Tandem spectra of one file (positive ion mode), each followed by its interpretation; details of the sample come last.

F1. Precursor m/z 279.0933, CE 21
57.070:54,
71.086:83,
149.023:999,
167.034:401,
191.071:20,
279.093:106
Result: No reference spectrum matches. No formula scored well. The spectrum may be mixed. Retention 20.8 min.

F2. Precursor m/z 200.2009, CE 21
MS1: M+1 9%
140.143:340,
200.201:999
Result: Ion C12H26NO+, likely [M+H]+ of C12H25NO; structure open. Confidence 0.88. Retention 20.8 min.
Annotated peaks: 200.201 precursor; 140.143 C9H18N+ loss of C3H8O

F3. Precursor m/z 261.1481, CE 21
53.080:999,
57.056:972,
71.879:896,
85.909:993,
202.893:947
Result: Tentative composition C16H21O3+. Another ion of the same compound would help confirm this. Retention 20.8 min.

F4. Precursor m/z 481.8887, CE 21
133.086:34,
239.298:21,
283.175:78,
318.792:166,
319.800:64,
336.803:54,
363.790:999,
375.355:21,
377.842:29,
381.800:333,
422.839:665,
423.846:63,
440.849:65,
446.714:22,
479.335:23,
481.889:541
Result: Reads as inorganic or metal-containing ion. Confidence 0.80. Retention 20.9 min.

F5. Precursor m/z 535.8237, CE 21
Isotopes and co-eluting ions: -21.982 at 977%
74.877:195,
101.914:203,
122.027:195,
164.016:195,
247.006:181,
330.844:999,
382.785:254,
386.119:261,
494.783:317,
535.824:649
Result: Reads as inorganic or metal-containing ion. Confidence 0.65. Retention 20.9 min.

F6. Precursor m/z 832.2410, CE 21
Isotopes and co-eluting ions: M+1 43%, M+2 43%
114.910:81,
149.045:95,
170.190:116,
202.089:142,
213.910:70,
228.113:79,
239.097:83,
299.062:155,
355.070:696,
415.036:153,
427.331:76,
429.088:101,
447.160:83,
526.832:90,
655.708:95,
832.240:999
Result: Reads as siloxane background ion. This scan alone may not settle the call. Confidence 0.93. Retention 20.9 min.

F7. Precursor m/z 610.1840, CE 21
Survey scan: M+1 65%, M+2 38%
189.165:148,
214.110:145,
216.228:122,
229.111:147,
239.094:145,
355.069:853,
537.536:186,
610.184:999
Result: Reads as siloxane background ion. This scan alone may not settle the call. Confidence 0.93. Retention 20.9 min.

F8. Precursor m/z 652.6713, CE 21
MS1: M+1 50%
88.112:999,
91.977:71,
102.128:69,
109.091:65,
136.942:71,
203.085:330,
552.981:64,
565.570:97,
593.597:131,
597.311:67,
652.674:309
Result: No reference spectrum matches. Ranked ion formulas (unconfirmed): C41H86N3O2+ (51% of fragment height). Precursor loses C3H9N to 593.597. Retention 21.0 min.

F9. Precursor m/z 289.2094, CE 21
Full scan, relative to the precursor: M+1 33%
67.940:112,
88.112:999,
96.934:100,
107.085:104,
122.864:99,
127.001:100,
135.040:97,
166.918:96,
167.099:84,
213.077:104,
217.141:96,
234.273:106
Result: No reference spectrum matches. No formula scored well. Retention 21.0 min.

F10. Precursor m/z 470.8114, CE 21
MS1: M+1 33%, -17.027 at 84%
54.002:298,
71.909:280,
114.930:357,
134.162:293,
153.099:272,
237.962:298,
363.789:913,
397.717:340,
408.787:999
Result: Reads as inorganic or metal-containing ion. Confidence 0.65. Retention 21.0 min.

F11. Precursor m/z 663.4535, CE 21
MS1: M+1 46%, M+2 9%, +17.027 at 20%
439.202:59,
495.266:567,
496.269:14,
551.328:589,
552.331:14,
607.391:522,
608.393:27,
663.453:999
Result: Likely Tris(2,4-di-tert-butylphenyl)phosphate, CC(C)(C)c1ccc(OP(=O)(Oc2ccc(C(C)(C)C)cc2C(C)(C)C)Oc2ccc(C(C)(C)C)cc2C(C)(C)C)c(C(C)(C)C)c1 (C42H63O4P, [M+H]+). Class: Organic phosphoric acids and derivatives. Confidence 0.81. Retention 21.0 min.
Annotated peaks: 663.453 precursor; 607.391 C38H56O4P+ loss of C4H8; 551.328 C34H48O4P+ loss of C8H16; 495.266 C30H40O4P+ loss of C12H24; 439.202 C26H32O4P+
Ranked candidates for C42H63O4P [M+H]+: Tris(2,4-di-tert-butylphenyl)phosphate, CC(C)(C)c1ccc(OP(=O)(Oc2ccc(C(C)(C)C)cc2C(C)(C)C)Oc2ccc(C(C)(C)C)cc2C(C)(C)C)c(C(C)(C)C)c1: 0.81; something else: 0.19

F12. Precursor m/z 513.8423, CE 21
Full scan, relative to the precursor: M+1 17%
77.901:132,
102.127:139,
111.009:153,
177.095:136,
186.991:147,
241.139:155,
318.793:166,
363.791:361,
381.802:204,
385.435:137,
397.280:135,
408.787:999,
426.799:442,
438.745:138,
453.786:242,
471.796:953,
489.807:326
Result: Reads as inorganic or metal-containing ion. Confidence 0.80. Retention 21.0 min.

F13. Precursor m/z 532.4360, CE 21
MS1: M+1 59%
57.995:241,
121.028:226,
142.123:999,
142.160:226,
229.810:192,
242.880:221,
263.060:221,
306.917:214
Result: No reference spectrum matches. Ranked ion formulas (unconfirmed): C33H58NO4+ (34% of fragment height). Retention 21.0 min.

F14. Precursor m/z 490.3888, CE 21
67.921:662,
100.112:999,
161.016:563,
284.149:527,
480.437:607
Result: Tentative composition C30H52NO4+. Some main peaks are unassigned, so the spectrum may be mixed. Retention 21.0 min.

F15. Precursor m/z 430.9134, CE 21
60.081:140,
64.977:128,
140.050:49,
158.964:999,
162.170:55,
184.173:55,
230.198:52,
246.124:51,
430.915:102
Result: Reads as inorganic or metal-containing ion. This scan alone may not settle the call. Confidence 0.78. The spectrum may be mixed. Retention 21.0 min.

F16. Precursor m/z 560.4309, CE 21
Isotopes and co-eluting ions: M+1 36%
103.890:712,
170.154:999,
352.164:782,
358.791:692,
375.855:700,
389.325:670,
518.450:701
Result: Tentative composition C34H58NO5+. Some main peaks are unassigned, so the spectrum may be mixed. Retention 21.0 min.

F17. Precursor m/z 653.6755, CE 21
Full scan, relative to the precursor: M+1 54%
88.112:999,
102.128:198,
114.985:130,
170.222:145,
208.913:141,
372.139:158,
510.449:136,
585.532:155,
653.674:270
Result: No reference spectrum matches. No formula scored well. Retention 21.0 min.

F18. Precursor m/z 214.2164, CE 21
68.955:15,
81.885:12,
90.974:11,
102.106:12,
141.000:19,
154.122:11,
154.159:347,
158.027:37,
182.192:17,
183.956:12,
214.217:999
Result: Ion formula C13H28NO+; adduct and structure open. This scan alone may not settle the call. Confidence 0.93. Retention 21.1 min.
Annotated peaks: 214.217 precursor; 154.159 C10H20N+ loss of C3H8O

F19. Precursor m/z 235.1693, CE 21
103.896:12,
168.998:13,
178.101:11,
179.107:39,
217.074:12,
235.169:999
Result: Tentative composition C15H23O2+. Retention 21.1 min.

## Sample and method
Sample origin: Homo sapiens; human cytomegalovirus
MS platform: Thermo Orbitrap Exploris 240
Preparation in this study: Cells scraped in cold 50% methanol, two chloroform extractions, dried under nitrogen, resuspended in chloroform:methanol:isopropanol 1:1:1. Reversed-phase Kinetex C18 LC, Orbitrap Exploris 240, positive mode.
Method: positive mode, reversed phase C18
Dose: 100 ug/mL
Time: 72 hours post infection
Treatment: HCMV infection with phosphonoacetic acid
Material: cultured primary fibroblast cells
Strain: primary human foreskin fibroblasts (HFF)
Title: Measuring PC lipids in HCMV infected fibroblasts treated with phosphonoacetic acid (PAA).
